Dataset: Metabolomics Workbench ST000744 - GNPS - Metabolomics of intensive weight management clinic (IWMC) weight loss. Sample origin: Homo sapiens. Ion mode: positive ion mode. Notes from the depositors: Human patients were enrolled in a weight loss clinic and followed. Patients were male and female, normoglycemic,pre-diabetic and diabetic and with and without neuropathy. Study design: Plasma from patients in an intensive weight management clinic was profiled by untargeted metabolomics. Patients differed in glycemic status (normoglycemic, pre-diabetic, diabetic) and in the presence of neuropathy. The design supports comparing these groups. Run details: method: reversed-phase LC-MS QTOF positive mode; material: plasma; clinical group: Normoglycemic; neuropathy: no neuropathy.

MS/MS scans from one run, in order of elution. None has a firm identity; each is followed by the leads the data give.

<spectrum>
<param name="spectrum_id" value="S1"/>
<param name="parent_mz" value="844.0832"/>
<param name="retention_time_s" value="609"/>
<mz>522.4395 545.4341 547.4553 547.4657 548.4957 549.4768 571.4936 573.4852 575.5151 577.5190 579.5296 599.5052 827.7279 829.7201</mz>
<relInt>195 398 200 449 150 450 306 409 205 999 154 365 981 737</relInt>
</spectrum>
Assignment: Unknown.

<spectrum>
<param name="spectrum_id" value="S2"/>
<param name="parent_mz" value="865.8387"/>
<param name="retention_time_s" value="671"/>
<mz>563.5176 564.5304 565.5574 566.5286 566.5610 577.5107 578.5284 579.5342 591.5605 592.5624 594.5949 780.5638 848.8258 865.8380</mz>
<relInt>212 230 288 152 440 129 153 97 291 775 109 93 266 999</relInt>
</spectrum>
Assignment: Best ion formula, uncertain: C55H110NO5+. What was isolated is the M+1 isotope of that ion.

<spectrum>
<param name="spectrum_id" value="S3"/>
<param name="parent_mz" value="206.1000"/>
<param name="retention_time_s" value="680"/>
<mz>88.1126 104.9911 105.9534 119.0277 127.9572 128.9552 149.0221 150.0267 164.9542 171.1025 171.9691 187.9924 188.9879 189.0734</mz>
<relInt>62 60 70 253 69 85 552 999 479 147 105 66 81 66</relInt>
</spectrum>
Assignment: No confident match or formula.

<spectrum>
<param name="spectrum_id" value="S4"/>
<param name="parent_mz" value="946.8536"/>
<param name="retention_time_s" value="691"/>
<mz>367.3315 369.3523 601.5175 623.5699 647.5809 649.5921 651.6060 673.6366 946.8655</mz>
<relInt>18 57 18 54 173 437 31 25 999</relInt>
<annotation>"" "C27H45+" "C39H69O4+" "" "" "C45H77O2+" "C45H79O2+" "" "C63H112NO4+ (precursor)"</annotation>
</spectrum>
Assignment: Best ion formula, uncertain: C63H112NO4+. Confidence 0.64.
Ranked candidates for C63H108O4 [M+NH4]+: CCCCCC=CCC=CCCCCCCCC(=O)OC(CC=CCCCCCCCC(=O)OC1CCC2(C)C(=CCC3C2CCC2(C)C(C(C)CCCC(C)C)CCC32)C1)CCCCCC (in silico): 20%; something else: 80%
